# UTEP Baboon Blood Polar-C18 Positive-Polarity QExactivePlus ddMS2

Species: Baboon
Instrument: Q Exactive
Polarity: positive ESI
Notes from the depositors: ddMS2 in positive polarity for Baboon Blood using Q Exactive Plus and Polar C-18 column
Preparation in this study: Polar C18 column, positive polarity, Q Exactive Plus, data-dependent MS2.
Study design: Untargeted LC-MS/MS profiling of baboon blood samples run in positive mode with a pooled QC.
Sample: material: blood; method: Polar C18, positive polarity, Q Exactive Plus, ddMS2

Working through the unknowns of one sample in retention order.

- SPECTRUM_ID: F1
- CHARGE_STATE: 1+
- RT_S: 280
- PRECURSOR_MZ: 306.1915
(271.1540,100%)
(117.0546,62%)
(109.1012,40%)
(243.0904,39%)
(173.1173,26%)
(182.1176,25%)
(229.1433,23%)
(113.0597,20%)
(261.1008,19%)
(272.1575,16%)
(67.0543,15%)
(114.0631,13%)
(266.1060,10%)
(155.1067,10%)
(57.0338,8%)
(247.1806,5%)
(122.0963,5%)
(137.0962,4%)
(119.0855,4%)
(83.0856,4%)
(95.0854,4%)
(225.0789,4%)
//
Mass differences fit H2O + NH3 to 271.1540. Low-mass fragments fit 173.1173 C9H17O3+, 155.1067 C9H15O2+, 117.0546 C5H9O3+, 113.0597 C6H9O2+, 109.1012 C8H13+, 67.0543 C5H7+, 57.0338 C3H5O+. Ranked ion formulas (unconfirmed): C14H28NO6+ 0.12. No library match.

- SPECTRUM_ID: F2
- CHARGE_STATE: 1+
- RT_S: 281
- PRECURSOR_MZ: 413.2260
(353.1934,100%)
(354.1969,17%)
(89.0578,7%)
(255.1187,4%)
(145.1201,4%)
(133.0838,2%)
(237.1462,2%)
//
Formula: undetermined. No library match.

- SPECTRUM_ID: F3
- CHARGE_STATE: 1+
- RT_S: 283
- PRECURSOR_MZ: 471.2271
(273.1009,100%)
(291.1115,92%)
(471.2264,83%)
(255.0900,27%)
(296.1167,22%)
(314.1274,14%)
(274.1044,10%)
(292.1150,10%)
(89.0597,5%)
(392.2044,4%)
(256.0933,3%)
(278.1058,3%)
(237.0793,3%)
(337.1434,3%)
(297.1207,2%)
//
Ranked ion formulas (unconfirmed): C21H35N4O6S+ 0.16. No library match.
